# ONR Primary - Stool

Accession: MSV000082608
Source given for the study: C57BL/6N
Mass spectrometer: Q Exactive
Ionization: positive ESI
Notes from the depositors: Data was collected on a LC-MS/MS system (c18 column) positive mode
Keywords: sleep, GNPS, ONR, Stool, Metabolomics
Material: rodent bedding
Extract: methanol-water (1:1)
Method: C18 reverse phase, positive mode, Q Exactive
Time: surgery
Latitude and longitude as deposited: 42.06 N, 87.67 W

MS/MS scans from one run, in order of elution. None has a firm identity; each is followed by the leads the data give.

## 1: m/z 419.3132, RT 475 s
419.312:100 C24H44NaO4+ precursor
401.302:21 C24H42NaO3+ (H2O lost)
95.086:10 C7H11+
81.070:8 C6H9+
93.070:6 C7H9+
165.089:5 C8H14NaO2+
75.958:4
150.855:4
146.822:4
67.054:4 C5H7+
58.909:4
69.070:4 C5H9+
Annotation: Best ion formula, uncertain: C24H44NaO4+. (p = 0.76)

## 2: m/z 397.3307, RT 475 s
71.086:100 C5H11+
99.080:69 C6H11O+
81.070:34 C6H9+
57.070:23 C4H9+
95.086:17 C7H11+
67.055:16 C5H7+
397.332:14 C24H45O4+ precursor
141.127:14 C9H17O+
97.101:12 C7H13+
93.070:8 C7H9+
123.117:8 C9H15+
379.318:8
109.101:8 C8H13+
83.086:6 C6H11+
Annotation: The ion is C24H45O4+. (p = 0.99)

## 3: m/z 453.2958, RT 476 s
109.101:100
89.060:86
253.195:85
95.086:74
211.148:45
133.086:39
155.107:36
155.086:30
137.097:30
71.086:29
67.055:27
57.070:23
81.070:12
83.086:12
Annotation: Candidate ion formulas, none certain: C24H41N2O6+ (89% of fragment height). If C24H41N2O6+: fragment formulas: 211.148 C16H19+, 155.107 C9H15O2+, 155.086 C12H11+, 137.097 C9H13O+, 109.101 C8H13+, 95.086 C7H11+, 83.086 C6H11+, 81.070 C6H9+, 71.086 C5H11+, 67.055 C5H7+, 57.070 C4H9+.

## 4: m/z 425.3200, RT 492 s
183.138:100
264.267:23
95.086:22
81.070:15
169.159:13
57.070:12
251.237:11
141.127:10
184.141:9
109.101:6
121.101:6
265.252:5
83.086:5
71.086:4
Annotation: Small ions: 169.159 C11H21O+, 141.127 C9H17O+, 121.101 C9H13+, 109.101 C8H13+, 95.086 C7H11+, 81.070 C6H9+, 57.070 C4H9+.

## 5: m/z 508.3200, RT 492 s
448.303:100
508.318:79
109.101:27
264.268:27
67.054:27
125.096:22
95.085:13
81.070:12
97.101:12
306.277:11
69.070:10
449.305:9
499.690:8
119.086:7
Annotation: Small ions: 125.096 C8H13O+, 119.086 C9H11+, 109.101 C8H13+, 97.101 C7H13+, 95.085 C7H11+, 81.070 C6H9+, 69.070 C5H9+, 67.054 C5H7+.

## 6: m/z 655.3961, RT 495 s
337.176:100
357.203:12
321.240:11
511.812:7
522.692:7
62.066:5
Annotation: Candidate ion formulas, none certain: C40H56NaO6+ (69% of fragment height).

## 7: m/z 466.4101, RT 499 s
89.060:100
57.071:32 C4H9+
71.086:28 C5H11+
133.086:28
85.101:25 C6H13+
177.114:9
449.384:8 C25H53O6+ (NH3 lost)
239.148:7 C10H23O6+
95.085:7 C7H11+
130.082:5
90.088:4
Annotation: [M+NH4]+ of C25H52O6; a weak lead is CCCCCCCCCCCCCCCOCCOCCOCCOCCOCCO or something close to it. (p = 0.57).
Structure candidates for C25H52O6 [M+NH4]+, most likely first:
CCCCCCCCCCCCCCCOCCOCCOCCOCCOCCO, p=57%
other, p=43%

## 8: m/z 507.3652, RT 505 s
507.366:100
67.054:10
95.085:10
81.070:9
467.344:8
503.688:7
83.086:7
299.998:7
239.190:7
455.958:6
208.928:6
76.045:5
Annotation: Best ion formula, uncertain: C28H52NaO6+.

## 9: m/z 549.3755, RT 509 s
549.375:100 C30H54NaO7+ precursor
211.094:34 C9H16NaO4+
339.289:9 C21H39O3+
267.119:4
95.085:4 C7H11+
109.101:3 C8H13+
69.070:3 C5H9+
125.096:3 C8H13O+
67.055:3 C5H7+
499.417:3
97.101:2 C7H13+
123.862:2
280.052:2
237.964:2
Annotation: Best ion formula, uncertain: C30H54NaO7+.

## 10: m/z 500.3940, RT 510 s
173.117:100 C9H17O3+
109.101:66 C8H13+
155.107:34 C9H15O2+
67.055:15 C5H7+
97.102:8 C7H13+
95.086:8 C7H11+
388.881:8
156.086:7
122.076:6
60.941:5
Annotation: Best ion formula, uncertain: C28H54NO6+. (p = 0.85)

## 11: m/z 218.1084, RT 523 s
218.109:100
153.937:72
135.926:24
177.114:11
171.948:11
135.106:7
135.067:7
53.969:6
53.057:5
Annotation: Likely inorganic or metal-containing ion. (p = 0.80)

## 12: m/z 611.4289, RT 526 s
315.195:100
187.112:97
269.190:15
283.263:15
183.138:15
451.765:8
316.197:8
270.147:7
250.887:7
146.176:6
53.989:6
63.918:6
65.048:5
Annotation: Candidate ion formulas, none certain: C38H59O6+ (61% of fragment height).

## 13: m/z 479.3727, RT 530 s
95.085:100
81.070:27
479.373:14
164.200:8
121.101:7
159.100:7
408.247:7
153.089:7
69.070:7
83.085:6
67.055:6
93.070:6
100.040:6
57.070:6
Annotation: Candidate ion formulas, none certain: C29H51O5+ (58% of fragment height). Top candidate: [M+H]+ of C29H50O5. If C29H51O5+: fragments: 121.101 C9H13+, 95.085 C7H11+, 93.070 C7H9+, 83.085 C6H11+, 81.070 C6H9+, 69.070 C5H9+, 67.055 C5H7+, 57.070 C4H9+.

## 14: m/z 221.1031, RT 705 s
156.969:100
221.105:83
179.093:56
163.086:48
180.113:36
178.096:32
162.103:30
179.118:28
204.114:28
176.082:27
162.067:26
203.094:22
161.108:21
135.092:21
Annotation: Losses from the precursor: H2O to 203.094, C2H2O to 179.093, CH3NO to 176.082. Small ions: 135.092 C8H11N2+.

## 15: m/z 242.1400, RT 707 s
242.139:100 C13H16N5+ precursor
184.888:23
201.113:16 C11H13N4+ (C2H3N lost)
200.118:16 C12H14N3+ (CH2N2 lost)
225.113:15 C13H13N4+ (NH3 lost)
71.086:15 C5H11+
57.070:15 C4H9+
219.019:13
69.070:8 C5H9+
160.087:7 C9H10N3+ (C4H6N2 lost)
159.092:7 C10H11N2+ (C3H5N3 lost)
201.139:7
109.075:6 C6H9N2+
106.950:6
Annotation: Best ion formula, uncertain: C13H16N5+. This ion alone may not settle the call. (p = 0.84)

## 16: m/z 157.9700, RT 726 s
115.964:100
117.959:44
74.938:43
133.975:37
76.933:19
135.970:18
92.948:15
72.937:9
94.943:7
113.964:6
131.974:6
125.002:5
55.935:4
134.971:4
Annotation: Likely inorganic or metal-containing ion. (p = 0.80)
